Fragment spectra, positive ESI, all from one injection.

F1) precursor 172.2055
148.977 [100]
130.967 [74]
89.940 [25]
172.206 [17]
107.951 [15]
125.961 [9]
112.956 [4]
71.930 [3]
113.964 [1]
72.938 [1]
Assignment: Best ion formula, uncertain: C11H26N+. Much of the strong signal is not assigned to this ion. Retention time: 503 s.

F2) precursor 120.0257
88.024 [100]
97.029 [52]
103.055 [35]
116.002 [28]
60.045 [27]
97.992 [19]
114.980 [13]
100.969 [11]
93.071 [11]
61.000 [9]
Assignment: Not annotated. Retention time: 524 s.

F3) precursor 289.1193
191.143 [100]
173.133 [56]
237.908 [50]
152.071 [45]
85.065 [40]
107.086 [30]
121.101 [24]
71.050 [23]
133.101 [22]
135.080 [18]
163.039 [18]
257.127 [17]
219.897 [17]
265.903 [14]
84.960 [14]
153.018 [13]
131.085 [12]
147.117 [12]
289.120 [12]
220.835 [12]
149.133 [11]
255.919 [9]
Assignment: Losses from the precursor: H3PO4 to 191.143. Small ions: 152.071 C8H10NO2+, 147.117 C11H15+, 133.101 C10H13+, 131.085 C10H11+, 121.101 C9H13+, 107.086 C8H11+, 85.065 C5H9O+, 71.050 C4H7O+. Retention time: 539 s.

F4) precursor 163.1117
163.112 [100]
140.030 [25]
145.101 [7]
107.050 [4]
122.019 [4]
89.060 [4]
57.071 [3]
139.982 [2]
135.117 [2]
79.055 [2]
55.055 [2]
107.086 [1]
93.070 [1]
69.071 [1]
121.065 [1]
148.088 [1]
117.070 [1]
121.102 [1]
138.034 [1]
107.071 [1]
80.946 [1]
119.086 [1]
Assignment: Losses from the precursor: H2O to 145.101, C4H8 to 107.050. Ion formula C11H15O+; adduct and structure open. Retention time: 540 s.

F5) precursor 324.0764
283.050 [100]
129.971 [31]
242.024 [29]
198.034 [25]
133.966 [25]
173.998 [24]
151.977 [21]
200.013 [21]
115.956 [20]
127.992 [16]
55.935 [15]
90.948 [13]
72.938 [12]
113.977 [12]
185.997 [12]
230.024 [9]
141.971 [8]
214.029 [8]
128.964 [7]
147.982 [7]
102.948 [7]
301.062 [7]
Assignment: Likely iron adduct ion: FeC13H20N2O4+. Retention time: 547 s.

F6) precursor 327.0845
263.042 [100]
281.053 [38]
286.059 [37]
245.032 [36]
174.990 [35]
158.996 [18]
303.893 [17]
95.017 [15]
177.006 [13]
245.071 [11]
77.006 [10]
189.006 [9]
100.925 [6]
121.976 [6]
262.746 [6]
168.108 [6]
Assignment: Likely nickel adduct ion: NiC13H21N2O4+. Retention time: 548 s.

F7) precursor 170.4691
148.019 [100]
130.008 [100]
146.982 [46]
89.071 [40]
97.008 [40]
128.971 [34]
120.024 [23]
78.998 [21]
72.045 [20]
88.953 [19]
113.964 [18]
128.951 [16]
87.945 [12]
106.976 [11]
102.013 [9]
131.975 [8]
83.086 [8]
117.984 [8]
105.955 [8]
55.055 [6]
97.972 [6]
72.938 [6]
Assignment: No annotation. Retention time: 559 s.

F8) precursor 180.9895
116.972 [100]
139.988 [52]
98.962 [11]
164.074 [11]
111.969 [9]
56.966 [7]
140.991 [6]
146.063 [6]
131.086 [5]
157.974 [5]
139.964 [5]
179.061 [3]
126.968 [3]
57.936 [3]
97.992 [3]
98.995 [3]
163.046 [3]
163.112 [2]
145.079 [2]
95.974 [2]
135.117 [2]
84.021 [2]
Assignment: Likely inorganic or metal-containing ion. Retention time: 576 s.

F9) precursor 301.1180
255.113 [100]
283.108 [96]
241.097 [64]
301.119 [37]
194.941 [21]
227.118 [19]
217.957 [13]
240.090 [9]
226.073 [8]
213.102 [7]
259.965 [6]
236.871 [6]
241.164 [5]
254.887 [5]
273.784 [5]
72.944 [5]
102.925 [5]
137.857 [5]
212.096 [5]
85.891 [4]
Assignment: Losses from the precursor: H2O to 283.108, CH2O2 to 255.113, C2H4O2 to 241.097, C2H2O3 to 227.118. Likely formula C16H16N2O4 ([M+H]+, ion C16H17N2O4+). Retention time: 586 s.
Possible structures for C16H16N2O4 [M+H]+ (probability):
  0.10 C=CC1=C(C)C(=CC2=NC(=O)C(CCC(=O)O)=C2C)NC1=O
  0.90 something else

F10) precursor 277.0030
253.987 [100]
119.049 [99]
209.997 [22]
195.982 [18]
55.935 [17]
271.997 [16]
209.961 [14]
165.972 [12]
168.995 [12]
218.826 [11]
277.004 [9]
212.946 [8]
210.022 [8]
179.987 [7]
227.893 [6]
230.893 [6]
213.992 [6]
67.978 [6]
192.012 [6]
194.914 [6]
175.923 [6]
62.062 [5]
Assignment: Likely iron adduct ion: FeC11H11NO4+. Retention time: 614 s.

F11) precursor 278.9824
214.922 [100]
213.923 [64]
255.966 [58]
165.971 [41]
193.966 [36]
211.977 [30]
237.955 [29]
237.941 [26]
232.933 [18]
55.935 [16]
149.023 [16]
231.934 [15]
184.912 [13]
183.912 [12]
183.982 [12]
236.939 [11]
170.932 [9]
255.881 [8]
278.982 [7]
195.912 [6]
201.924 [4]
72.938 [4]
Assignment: Likely inorganic or metal-containing ion. Retention time: 619 s.

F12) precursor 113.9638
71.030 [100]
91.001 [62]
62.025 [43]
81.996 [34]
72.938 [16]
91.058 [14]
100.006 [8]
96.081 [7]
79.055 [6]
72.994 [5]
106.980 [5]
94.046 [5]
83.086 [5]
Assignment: Unknown. Retention time: 622 s.

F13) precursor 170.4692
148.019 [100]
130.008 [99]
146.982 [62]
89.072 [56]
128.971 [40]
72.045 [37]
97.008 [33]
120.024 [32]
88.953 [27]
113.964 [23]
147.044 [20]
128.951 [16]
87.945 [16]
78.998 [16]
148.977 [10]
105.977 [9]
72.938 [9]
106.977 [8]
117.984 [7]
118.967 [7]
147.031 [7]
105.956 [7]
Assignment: Not annotated. Retention time: 625 s.

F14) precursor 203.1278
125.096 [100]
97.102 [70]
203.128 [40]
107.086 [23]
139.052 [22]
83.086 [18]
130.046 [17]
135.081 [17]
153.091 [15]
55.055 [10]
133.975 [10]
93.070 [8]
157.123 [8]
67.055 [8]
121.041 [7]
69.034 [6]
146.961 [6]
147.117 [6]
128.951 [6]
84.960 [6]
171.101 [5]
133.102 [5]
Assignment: [M+H]+ of C10H18O4; best candidate, uncertain: COC(=O)CCCCCCCC(=O)O. Retention time: 645 s.
Possible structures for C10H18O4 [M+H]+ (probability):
  0.62 COC(=O)CCCCCCCC(=O)O
  0.09 Sebacic acid, O=C(O)CCCCCCCCC(=O)O
  0.29 something else

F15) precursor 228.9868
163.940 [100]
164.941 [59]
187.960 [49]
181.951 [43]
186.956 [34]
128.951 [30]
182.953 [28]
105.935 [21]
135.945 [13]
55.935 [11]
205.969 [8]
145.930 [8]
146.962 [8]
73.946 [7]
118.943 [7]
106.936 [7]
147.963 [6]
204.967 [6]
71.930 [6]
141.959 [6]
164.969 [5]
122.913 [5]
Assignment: Likely inorganic or metal-containing ion. Retention time: 652 s.

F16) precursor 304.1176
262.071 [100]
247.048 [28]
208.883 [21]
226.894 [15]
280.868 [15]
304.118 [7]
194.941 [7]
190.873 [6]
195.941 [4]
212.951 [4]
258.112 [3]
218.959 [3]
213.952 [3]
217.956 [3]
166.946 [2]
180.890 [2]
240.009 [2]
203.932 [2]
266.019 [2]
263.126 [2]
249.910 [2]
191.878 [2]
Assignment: Losses from the precursor: C3H6 to 262.071. Best ion formula, uncertain: C16H18NO5+. Retention time: 658 s.
Possible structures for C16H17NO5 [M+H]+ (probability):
  0.13 4,9-dimethoxy-5-(propan-2-ylamino)furo[3,2-g]chromen-7-one, COc1c2occc2c(OC)c2c(NC(C)C)cc(=O)oc12
  0.09 COc1c2ccoc2nc2c(OC)c(OC(C)C)c(O)cc12 (in silico)
  0.78 something else

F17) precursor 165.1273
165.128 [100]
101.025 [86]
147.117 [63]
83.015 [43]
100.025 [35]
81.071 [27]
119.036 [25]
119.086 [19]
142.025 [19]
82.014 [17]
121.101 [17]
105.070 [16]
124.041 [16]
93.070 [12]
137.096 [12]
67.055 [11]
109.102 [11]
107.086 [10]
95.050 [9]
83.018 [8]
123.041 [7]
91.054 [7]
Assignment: Losses from the precursor: H2O to 147.117, C2H4 to 137.096, C2H6O to 119.086. Ion formula C11H17O+; adduct and structure open. May be an in-source fragment. Retention time: 658 s.

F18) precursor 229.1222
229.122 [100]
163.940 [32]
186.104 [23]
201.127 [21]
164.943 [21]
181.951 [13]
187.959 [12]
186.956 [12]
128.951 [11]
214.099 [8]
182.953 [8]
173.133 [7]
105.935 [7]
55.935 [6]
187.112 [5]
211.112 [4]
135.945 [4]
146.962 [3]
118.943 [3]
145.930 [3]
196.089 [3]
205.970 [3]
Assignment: Losses from the precursor: H2O to 211.112, CO to 201.127, C2H2O to 187.112. Ion formula C15H17O2+; adduct and structure open. Retention time: 688 s.

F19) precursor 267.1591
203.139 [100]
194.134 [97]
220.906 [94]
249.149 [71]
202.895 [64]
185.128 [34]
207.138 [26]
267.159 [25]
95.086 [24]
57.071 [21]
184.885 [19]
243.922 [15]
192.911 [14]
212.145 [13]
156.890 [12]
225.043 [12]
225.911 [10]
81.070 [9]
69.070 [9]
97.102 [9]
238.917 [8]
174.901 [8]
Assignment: Losses from the precursor: H2O to 249.149, C2H4O2 to 207.138. Likely formula C15H22O4 ([M+H]+, ion C15H23O4+). Much of the strong signal is not assigned to this ion. Retention time: 689 s.

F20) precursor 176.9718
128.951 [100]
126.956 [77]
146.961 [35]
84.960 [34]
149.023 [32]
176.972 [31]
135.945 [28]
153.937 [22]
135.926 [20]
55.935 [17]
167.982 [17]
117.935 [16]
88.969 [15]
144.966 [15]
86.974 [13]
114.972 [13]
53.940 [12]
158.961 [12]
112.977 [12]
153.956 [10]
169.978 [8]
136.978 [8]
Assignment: Likely inorganic or metal-containing ion. Retention time: 694 s.

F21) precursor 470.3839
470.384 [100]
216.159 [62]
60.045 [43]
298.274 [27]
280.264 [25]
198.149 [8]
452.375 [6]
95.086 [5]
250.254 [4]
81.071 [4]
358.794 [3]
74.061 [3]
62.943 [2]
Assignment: A weak lead: Cer 27:2;O4, C27H51NO5, [M+H]+. Retention time: 712 s.

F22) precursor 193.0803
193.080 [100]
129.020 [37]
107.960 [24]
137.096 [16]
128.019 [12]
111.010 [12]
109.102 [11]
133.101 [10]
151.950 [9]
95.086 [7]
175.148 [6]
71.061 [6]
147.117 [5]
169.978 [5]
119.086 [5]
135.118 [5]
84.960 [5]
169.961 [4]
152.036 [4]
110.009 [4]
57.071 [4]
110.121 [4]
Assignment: Small ions: 133.101 C10H13+, 119.086 C9H11+. Retention time: 718 s.

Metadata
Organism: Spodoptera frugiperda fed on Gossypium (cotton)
Instrument: Q Exactive
Preparation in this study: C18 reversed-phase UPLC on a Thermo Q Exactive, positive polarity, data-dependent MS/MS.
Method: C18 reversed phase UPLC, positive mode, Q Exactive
Material: larval midgut content
Dataset: Massive Cotton pos gutcontent faeces
